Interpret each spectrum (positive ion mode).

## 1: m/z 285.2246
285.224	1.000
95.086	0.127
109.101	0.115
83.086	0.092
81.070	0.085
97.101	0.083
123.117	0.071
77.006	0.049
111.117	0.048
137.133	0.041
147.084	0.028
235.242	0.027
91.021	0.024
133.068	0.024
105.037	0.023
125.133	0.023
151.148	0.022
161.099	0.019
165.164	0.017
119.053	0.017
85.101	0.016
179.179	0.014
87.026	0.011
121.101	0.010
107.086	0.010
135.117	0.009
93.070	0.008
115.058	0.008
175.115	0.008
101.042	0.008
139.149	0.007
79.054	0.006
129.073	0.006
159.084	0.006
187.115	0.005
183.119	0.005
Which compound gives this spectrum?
Low-mass fragments fit 165.164 C12H21+, 151.148 C11H19+, 139.149 C10H19+, 137.133 C10H17+, 125.133 C9H17+, 123.117 C9H15+, 111.117 C8H15+, 109.101 C8H13+, 97.101 C7H13+, 95.086 C7H11+, 85.101 C6H13+, 83.086 C6H11+, 81.070 C6H9+, 79.054 C6H7+. No formula scored well. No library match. tR 644 s.

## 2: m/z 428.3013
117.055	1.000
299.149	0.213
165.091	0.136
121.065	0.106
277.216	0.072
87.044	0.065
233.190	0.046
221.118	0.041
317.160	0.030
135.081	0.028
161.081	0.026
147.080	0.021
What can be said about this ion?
Low-mass fragments fit 165.091 C10H13O2+, 121.065 C8H9O+, 117.055 C5H9O3+, 87.044 C4H7O2+. No formula scored well. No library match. tR 646 s.

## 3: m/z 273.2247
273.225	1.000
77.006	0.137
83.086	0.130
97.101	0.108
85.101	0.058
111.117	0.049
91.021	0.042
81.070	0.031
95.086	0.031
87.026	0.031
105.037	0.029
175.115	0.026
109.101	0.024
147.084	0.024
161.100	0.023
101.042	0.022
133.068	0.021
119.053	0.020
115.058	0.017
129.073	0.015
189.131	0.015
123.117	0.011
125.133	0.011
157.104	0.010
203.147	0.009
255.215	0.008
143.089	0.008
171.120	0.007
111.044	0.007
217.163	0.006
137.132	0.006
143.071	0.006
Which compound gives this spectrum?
Low-mass fragments fit 125.133 C9H17+, 111.117 C8H15+, 97.101 C7H13+, 85.101 C6H13+, 83.086 C6H11+. No formula scored well. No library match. tR 644 s.

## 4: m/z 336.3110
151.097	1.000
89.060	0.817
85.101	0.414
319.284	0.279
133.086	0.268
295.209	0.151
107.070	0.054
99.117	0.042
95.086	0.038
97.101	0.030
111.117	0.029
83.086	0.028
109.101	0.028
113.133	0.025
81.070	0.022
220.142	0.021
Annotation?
Low-mass fragments fit 151.097 C6H15O4+, 133.086 C6H13O3+, 107.070 C4H11O3+, 89.060 C4H9O2+, 85.101 C6H13+. No formula scored well. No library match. tR 640 s.

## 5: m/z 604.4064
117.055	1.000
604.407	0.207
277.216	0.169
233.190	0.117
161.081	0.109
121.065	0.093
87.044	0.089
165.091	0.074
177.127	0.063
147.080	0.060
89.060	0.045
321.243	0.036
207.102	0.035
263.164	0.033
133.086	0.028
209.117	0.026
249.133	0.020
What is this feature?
Low-mass fragments fit 165.091 C10H13O2+, 161.081 C7H13O4+, 121.065 C8H9O+, 117.055 C5H9O3+, 87.044 C4H7O2+. No formula scored well. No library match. tR 641 s.

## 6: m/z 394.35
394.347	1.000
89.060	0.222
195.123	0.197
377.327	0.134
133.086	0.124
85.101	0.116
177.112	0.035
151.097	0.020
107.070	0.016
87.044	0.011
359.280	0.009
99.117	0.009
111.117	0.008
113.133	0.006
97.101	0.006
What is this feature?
Low-mass fragments fit 151.097 C6H15O4+, 133.086 C6H13O3+, 107.070 C4H11O3+, 89.060 C4H9O2+, 85.101 C6H13+. No formula scored well. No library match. tR 651 s.

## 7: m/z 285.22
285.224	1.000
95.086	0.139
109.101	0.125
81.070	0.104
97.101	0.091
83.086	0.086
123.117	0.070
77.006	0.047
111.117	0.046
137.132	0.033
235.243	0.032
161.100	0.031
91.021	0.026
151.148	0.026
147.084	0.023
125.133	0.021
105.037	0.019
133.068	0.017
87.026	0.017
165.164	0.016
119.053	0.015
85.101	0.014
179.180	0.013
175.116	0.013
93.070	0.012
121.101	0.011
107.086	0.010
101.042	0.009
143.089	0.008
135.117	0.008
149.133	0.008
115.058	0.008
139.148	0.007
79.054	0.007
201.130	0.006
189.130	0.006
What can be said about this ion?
Low-mass fragments fit 165.164 C12H21+, 151.148 C11H19+, 149.133 C11H17+, 139.148 C10H19+, 137.132 C10H17+, 135.117 C10H15+, 125.133 C9H17+, 123.117 C9H15+, 121.101 C9H13+, 111.117 C8H15+, 109.101 C8H13+, 107.086 C8H11+, 97.101 C7H13+, 95.086 C7H11+, 93.070 C7H9+, 85.101 C6H13+, 83.086 C6H11+, 81.070 C6H9+. No formula scored well. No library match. tR 649 s.

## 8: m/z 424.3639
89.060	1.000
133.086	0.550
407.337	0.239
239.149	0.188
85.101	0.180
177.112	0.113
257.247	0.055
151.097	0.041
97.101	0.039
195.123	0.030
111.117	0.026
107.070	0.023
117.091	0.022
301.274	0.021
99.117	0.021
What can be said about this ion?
Low-mass fragments fit 133.086 C6H13O3+, 89.060 C4H9O2+, 85.101 C6H13+. No formula scored well. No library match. tR 653 s.

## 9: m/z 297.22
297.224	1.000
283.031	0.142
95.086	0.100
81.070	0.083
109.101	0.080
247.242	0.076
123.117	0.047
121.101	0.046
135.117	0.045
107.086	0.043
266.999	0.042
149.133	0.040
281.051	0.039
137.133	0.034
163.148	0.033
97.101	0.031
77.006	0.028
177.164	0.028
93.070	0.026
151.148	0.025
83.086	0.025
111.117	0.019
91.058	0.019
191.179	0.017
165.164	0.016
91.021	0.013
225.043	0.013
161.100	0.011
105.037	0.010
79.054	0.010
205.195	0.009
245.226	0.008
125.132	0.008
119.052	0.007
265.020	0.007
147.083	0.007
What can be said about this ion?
Low-mass fragments fit 165.164 C12H21+, 163.148 C12H19+, 151.148 C11H19+, 149.133 C11H17+, 137.133 C10H17+, 135.117 C10H15+, 125.132 C9H17+, 123.117 C9H15+, 121.101 C9H13+, 111.117 C8H15+, 109.101 C8H13+, 107.086 C8H11+, 97.101 C7H13+, 95.086 C7H11+, 93.070 C7H9+, 83.086 C6H11+, 81.070 C6H9+, 79.054 C6H7+. No formula scored well. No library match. tR 656 s.

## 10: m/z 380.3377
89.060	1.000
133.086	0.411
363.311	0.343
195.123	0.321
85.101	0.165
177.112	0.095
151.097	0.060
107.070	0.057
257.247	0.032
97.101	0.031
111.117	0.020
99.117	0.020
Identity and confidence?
Low-mass fragments fit 151.097 C6H15O4+, 133.086 C6H13O3+, 107.070 C4H11O3+, 89.060 C4H9O2+, 85.101 C6H13+. No formula scored well. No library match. tR 654 s.

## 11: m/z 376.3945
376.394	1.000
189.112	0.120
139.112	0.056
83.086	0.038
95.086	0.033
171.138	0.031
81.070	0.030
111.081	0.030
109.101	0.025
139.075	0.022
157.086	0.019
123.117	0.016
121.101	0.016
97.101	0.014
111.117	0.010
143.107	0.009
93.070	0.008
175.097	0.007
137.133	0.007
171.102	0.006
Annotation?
Low-mass fragments fit 171.138 C10H19O2+, 157.086 C8H13O3+, 143.107 C8H15O2+, 139.112 C9H15O+, 139.075 C8H11O2+, 137.133 C10H17+, 123.117 C9H15+, 121.101 C9H13+, 111.117 C8H15+, 111.081 C7H11O+, 109.101 C8H13+, 97.101 C7H13+, 95.086 C7H11+, 93.070 C7H9+, 83.086 C6H11+, 81.070 C6H9+. No formula scored well. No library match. tR 643 s.

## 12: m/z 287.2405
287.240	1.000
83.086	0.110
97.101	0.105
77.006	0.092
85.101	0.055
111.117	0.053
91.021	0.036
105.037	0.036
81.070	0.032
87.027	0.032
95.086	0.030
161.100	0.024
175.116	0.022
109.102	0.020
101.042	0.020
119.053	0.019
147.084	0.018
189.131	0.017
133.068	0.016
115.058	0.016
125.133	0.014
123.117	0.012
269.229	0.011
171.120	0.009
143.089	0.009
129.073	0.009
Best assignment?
Low-mass fragments fit 125.133 C9H17+, 111.117 C8H15+, 97.101 C7H13+, 85.101 C6H13+, 83.086 C6H11+, 81.070 C6H9+. No formula scored well. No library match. tR 658 s.

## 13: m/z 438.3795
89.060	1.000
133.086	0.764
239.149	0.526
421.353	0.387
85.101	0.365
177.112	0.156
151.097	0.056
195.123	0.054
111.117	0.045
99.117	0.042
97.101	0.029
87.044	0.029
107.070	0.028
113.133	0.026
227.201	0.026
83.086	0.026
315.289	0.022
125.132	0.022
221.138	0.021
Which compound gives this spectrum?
Low-mass fragments fit 151.097 C6H15O4+, 133.086 C6H13O3+, 89.060 C4H9O2+, 85.101 C6H13+. No formula scored well. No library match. tR 651 s.

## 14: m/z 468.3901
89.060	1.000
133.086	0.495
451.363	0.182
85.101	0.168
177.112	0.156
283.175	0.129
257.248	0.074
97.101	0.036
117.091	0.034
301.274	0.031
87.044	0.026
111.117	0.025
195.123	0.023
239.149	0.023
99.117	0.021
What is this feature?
Low-mass fragments fit 133.086 C6H13O3+, 89.060 C4H9O2+, 85.101 C6H13+. No formula scored well. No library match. tR 653 s.

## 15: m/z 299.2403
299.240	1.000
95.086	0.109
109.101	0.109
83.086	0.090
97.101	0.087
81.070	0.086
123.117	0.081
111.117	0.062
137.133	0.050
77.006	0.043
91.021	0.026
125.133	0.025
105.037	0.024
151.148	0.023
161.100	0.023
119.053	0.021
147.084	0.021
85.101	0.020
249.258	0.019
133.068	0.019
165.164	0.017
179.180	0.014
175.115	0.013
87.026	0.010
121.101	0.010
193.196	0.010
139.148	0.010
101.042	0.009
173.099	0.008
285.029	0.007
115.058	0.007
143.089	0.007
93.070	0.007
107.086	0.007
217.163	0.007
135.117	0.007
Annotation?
Low-mass fragments fit 165.164 C12H21+, 151.148 C11H19+, 139.148 C10H19+, 137.133 C10H17+, 125.133 C9H17+, 123.117 C9H15+, 111.117 C8H15+, 109.101 C8H13+, 97.101 C7H13+, 95.086 C7H11+, 93.070 C7H9+, 85.101 C6H13+, 83.086 C6H11+, 81.070 C6H9+. No formula scored well. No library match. tR 654 s.

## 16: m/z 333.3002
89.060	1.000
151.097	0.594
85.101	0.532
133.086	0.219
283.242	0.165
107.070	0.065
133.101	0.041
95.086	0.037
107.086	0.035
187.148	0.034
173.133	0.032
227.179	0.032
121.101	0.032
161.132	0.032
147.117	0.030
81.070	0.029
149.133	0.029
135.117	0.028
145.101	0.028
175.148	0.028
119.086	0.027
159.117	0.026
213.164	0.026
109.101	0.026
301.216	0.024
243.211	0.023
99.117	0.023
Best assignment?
Low-mass fragments fit 151.097 C6H15O4+, 133.086 C6H13O3+, 107.070 C4H11O3+, 89.060 C4H9O2+, 85.101 C6H13+. No formula scored well. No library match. tR 653 s.

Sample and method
Source given for the study: environmental samples
Acquired on: Q Exactive
Preparation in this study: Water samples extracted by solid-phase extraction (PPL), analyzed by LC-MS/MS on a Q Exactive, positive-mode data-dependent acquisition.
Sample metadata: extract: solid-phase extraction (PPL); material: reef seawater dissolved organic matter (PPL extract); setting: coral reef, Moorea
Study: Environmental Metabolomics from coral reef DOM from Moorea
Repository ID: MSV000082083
